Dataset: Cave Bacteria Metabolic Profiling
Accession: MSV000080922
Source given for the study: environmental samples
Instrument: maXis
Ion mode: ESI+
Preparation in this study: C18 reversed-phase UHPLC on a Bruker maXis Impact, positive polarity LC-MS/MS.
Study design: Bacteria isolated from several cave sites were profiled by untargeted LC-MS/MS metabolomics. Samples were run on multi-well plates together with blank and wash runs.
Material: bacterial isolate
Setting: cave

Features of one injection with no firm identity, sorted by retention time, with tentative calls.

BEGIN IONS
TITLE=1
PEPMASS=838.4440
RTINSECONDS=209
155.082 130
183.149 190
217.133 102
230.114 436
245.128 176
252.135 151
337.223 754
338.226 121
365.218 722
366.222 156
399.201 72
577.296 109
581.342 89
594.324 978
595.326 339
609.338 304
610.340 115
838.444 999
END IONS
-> Tentatively CCC(C)C(NC(=O)C1CCCN1C(=O)CNC(=O)C1CCCN1C(=O)C(Cc1ccccc1)NC(=O)C1CCCN1)C(=O)N1CCCC1C(=O)NC(CC(N)=O)C(=O)O or a related isomer (C41H59N9O10, [M+H]+). Likely class: Peptidomimetics. Confidence 0.52.
Ranked candidates for C41H59N9O10 [M+H]+: CCC(C)C(NC(=O)C1CCCN1C(=O)CNC(=O)C1CCCN1C(=O)C(Cc1ccccc1)NC(=O)C1CCCN1)C(=O)N1CCCC1C(=O)NC(CC(N)=O)C(=O)O: 0.52; CC(C)CC(NC(=O)C1CCCN1C(=O)CNC(=O)C1CCCN1C(=O)C(Cc1ccccc1)NC(=O)C1CCCN1)C(=O)N1CCCC1C(=O)NC(CC(N)=O)C(=O)O (in silico): 0.05; something else: 0.43
Assigned peaks: 155.082 C7H11N2O2+; 183.149 C10H19N2O+; 217.133 C13H17N2O+; 838.444 C41H60N9O10+ precursor

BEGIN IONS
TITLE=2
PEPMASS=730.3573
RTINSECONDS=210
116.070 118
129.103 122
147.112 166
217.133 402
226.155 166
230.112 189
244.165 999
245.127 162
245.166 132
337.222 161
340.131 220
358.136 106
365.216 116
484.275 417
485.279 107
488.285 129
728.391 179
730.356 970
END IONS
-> C35H52N7O8S+; most likely C35H51N7O8S as [M+H]+. No structure assigned. This scan alone may not settle the call. Confidence 0.85.
Assigned peaks: 116.070 C5H10NO2+; 129.103 C6H13N2O+; 147.112 C6H15N2O2+; 217.133 C13H17N2O+; 226.155 C11H20N3O2+; 244.165 C11H22N3O3+; 730.356 C35H52N7O8S+ precursor

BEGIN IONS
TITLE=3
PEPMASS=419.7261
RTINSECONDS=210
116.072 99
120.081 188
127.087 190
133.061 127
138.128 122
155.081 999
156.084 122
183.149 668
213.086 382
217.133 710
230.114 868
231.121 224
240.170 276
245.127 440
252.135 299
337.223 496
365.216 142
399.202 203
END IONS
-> Small ions: 116.072 C5H10NO2+.

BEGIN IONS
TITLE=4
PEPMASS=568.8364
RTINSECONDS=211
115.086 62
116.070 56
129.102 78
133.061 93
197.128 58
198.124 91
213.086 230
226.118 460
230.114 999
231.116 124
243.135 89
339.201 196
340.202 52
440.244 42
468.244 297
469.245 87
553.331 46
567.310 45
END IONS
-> Small ions: 116.070 C5H10NO2+, 115.086 C5H11N2O+.

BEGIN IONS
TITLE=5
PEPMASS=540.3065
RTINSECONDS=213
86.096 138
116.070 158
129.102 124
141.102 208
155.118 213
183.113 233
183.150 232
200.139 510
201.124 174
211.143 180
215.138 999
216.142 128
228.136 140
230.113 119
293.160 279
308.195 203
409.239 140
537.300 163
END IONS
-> Small ions: 116.070 C5H10NO2+, 86.096 C5H12N+.

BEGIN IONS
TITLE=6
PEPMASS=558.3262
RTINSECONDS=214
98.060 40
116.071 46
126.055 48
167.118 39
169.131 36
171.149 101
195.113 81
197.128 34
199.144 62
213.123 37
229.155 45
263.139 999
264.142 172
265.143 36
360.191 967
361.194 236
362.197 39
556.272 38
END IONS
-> Likely CC(C)C(N)C(=O)NC(C(=O)N1CCCC1C(=O)N1CCCC1C(=O)NC(Cc1ccccc1)C(=O)O)C(C)C or a close isomer (C29H43N5O6, [M+H]+). Confidence 0.76.
Ranked candidates for C29H43N5O6 [M+H]+: CC(C)C(N)C(=O)NC(C(=O)N1CCCC1C(=O)N1CCCC1C(=O)NC(Cc1ccccc1)C(=O)O)C(C)C: 0.76; something else: 0.24
Assigned peaks: 98.060 C5H8NO+; 116.071 C5H10NO2+; 126.055 C6H8NO2+; 171.149 C9H19N2O+; 195.113 C10H15N2O2+; 199.144 C10H19N2O2+; 229.155 C11H21N2O3+; 263.139 C14H19N2O3+

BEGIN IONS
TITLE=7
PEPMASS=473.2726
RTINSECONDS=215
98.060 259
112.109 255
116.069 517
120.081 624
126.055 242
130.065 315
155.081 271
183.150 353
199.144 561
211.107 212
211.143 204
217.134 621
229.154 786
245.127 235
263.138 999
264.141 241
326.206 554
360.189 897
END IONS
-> Small ions: 116.069 C5H10NO2+.

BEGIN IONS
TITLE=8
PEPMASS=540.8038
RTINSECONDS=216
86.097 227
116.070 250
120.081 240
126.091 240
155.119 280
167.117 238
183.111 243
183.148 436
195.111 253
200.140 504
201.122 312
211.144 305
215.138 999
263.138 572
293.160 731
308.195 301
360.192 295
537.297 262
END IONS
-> Small ions: 116.070 C5H10NO2+, 86.097 C5H12N+. Often a marker: 86.097 (leucine or isoleucine immonium); isomers are possible.

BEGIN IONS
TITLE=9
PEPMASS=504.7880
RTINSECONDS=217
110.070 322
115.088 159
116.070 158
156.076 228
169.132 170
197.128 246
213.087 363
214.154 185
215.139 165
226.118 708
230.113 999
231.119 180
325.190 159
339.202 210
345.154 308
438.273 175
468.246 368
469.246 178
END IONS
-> Small ions: 116.070 C5H10NO2+, 115.088 C5H11N2O+.

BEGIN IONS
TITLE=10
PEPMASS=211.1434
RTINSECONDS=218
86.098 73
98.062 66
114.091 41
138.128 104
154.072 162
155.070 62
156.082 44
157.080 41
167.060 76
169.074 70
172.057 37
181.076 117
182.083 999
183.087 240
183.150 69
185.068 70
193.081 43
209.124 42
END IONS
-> Composition C11H19N2O2+; not identified further. This scan alone may not settle the call. Much of the strong signal is not assigned to this ion.

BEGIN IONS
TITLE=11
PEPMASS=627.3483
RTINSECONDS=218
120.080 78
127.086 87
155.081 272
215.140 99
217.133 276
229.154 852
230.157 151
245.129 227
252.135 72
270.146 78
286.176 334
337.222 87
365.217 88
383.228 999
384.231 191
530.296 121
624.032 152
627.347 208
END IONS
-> Tentatively Isoleucine, L-prolyl-phenylalanyl-prolylglycyl-prolyl-, CCC(C)C(NC(=O)C1CCCN1C(=O)CNC(=O)C1CCCN1C(=O)C(Cc1ccccc1)NC(=O)C1CCCN1)C(=O)O or a related isomer (C32H46N6O7, [M+H]+). Confidence 0.70.
Ranked candidates for C32H46N6O7 [M+H]+: Isoleucine, L-prolyl-phenylalanyl-prolylglycyl-prolyl-, CCC(C)C(NC(=O)C1CCCN1C(=O)CNC(=O)C1CCCN1C(=O)C(Cc1ccccc1)NC(=O)C1CCCN1)C(=O)O: 0.70; CC(C)CC(NC(=O)C1CCCN1C(=O)CNC(=O)C1CCCN1C(=O)C(Cc1ccccc1)NC(=O)C1CCCN1)C(=O)O (in silico): 0.03; something else: 0.27
Assigned peaks: 120.080 C8H10N+; 127.086 C6H11N2O+; 155.081 C7H11N2O2+; 215.140 C10H19N2O3+; 217.133 C13H17N2O+; 229.154 C11H21N2O3+; 245.129 C14H17N2O2+; 252.135 C12H18N3O3+; 270.146 C12H20N3O4+; 530.296 C27H40N5O6+ loss of C5H7NO; 627.347 C32H47N6O7+ precursor

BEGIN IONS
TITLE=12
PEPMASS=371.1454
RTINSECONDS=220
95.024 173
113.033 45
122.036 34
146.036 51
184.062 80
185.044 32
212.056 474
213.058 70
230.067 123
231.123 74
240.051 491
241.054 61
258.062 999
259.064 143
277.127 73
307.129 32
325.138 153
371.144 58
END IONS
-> Losses from the precursor: CH2O2 to 325.138.

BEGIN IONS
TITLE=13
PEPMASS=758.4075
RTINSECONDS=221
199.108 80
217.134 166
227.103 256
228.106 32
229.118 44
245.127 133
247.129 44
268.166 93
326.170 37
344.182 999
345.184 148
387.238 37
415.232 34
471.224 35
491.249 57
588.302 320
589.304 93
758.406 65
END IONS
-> C37H56N7O10+; most likely C37H55N7O10 as [M+H]+. No structure assigned. Confidence 0.88.
Ranked candidates for C37H55N7O10 [M+H]+: CC(NC(=O)C(N)C(C)C)C(=O)N1CCCC1C(=O)NC(Cc1ccccc1)C(=O)N1CCCC1C(=O)NC(CCC(=O)O)C(=O)NC(C(=O)O)C(C)C (in silico): 0.22; something else: 0.78
Assigned peaks: 199.108 C9H15N2O3+; 217.134 C13H17N2O+; 268.166 C13H22N3O3+; 758.406 C37H56N7O10+ precursor

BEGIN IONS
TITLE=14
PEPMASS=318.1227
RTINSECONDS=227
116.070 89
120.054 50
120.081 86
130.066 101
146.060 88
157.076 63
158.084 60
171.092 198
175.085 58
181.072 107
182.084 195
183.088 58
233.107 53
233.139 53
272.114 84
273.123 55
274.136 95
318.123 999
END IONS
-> Ion formula probably C19H16N3O2+. This scan alone may not settle the call. Confidence 0.73.
Assigned peaks: 120.081 C8H10N+ loss of C11H6N2O2; 130.066 C9H8N+ loss of C10H8N2O2; 146.060 C9H8NO+ loss of C10H8N2O; 157.076 C10H9N2+ loss of C9H7NO2; 171.092 C11H11N2+ loss of C8H5NO2; 233.107 C16H13N2+ loss of C3H3NO2; 274.136 C18H16N3+ loss of CO2; 318.123 C19H16N3O2+ precursor

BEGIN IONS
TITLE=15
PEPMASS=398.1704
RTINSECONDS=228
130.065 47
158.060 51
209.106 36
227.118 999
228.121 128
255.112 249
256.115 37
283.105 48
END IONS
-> C21H24N3O5+; most likely C21H23N3O5 as [M+H]+. No structure assigned. Confidence 0.83.
Ranked candidates for C21H23N3O5 [M+H]+: O=C(Cc1c[nH]c2ccccc12)C(=O)N1CCCC1C(=O)N1CCCC1C(=O)O (in silico): 0.21; something else: 0.79
Assigned peaks: 130.065 C9H8N+; 158.060 C10H8NO+; 227.118 C14H15N2O+ loss of C7H9NO4; 255.112 C15H15N2O2+ loss of C6H9NO3; 283.105 C16H15N2O3+ loss of C5H9NO2

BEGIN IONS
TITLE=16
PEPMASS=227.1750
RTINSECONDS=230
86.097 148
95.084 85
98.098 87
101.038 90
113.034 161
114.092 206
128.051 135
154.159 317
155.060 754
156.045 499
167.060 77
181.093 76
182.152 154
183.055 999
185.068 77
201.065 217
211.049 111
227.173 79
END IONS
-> C12H23N2O2+; most likely C12H22N2O2 as [M+H]+. No structure assigned. Much of the strong signal is not assigned to this ion.

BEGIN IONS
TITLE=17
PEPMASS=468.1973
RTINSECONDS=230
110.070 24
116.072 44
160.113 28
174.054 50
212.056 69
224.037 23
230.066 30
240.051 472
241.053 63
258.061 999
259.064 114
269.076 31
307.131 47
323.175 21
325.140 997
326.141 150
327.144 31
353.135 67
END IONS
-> Tentative formulas, best first: C21H30N3O9+ (100% of fragment height).

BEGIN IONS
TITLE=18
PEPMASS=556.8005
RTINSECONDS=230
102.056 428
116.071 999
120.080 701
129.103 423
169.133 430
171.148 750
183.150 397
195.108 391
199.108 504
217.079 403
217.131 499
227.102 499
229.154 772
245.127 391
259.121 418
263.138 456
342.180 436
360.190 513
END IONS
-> Small ions: 116.071 C5H10NO2+, 102.056 C4H8NO2+.

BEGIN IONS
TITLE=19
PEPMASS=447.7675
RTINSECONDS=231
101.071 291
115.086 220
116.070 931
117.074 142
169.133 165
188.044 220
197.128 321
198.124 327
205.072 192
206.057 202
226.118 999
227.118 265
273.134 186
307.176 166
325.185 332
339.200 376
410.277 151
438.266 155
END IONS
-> Small ions: 116.070 C5H10NO2+, 115.086 C5H11N2O+, 101.071 C4H9N2O+.

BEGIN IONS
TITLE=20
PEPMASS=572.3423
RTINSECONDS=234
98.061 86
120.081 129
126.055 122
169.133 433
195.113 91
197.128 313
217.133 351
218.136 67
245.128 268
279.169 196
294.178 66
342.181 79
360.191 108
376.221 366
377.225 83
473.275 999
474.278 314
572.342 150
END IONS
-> Tentatively CC(C)CC(NC(=O)C(Cc1ccccc1)NC(=O)C1CCCN1C(=O)C1CCCN1C(=O)C(N)C(C)C)C(=O)O or a related isomer (C30H45N5O6, [M+H]+). Confidence 0.55.
Ranked candidates for C30H45N5O6 [M+H]+: CC(C)CC(NC(=O)C(Cc1ccccc1)NC(=O)C1CCCN1C(=O)C1CCCN1C(=O)C(N)C(C)C)C(=O)O: 0.55; CCC(C)C(NC(=O)C(Cc1ccccc1)NC(=O)C1CCCN1C(=O)C1CCCN1C(=O)C(N)C(C)C)C(=O)O (in silico): 0.05; something else: 0.40
Assigned peaks: 98.061 C5H8NO+; 120.081 C8H10N+; 126.055 C6H8NO2+; 169.133 C9H17N2O+; 195.113 C10H15N2O2+; 197.128 C10H17N2O2+; 217.133 C13H17N2O+; 473.275 C25H37N4O5+ loss of C5H9NO; 572.342 C30H46N5O6+ precursor

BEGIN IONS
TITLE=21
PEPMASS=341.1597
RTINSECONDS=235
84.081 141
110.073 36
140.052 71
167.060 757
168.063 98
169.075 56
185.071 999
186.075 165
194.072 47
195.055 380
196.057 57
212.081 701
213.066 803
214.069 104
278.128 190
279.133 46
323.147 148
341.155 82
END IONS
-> Losses from the precursor: H2O to 323.147. Small ions: 84.081 C5H10N+. Tentative formulas, best first: C11H26N4O6P+ (98% of fragment height).

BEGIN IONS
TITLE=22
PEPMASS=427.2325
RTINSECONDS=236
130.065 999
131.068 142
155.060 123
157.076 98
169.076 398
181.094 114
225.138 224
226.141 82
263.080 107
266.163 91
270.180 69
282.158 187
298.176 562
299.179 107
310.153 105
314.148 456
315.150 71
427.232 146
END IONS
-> Tentative formulas, best first: C23H31N4O4+ (100% of fragment height).

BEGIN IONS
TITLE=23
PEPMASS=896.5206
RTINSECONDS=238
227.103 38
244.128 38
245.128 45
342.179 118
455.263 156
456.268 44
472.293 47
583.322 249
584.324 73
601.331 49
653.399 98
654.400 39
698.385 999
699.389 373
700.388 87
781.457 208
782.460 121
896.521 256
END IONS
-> Ion formula probably C45H70N9O10+. Confidence 0.56.

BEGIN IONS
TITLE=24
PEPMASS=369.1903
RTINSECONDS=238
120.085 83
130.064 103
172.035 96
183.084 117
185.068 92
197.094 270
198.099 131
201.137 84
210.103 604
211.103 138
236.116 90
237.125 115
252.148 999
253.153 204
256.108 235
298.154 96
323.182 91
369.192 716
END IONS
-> C20H25N4O3+; most likely C20H24N4O3 as [M+H]+. No structure assigned. Confidence 0.81.
Assigned peaks: 130.064 C9H8N+; 185.068 C6H9N4O3+ loss of C14H16; 210.103 C13H12N3+ loss of C7H13NO3; 252.148 C16H18N3+ loss of C4H7NO3; 256.108 C14H14N3O2+ loss of C6H11NO; 298.154 C17H20N3O2+ loss of C3H5NO; 369.192 C20H25N4O3+ precursor

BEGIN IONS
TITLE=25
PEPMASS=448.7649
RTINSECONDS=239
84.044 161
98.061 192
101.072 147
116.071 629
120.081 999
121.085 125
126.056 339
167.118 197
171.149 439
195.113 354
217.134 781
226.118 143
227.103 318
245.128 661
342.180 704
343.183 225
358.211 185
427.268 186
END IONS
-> Small ions: 116.071 C5H10NO2+, 101.072 C4H9N2O+.
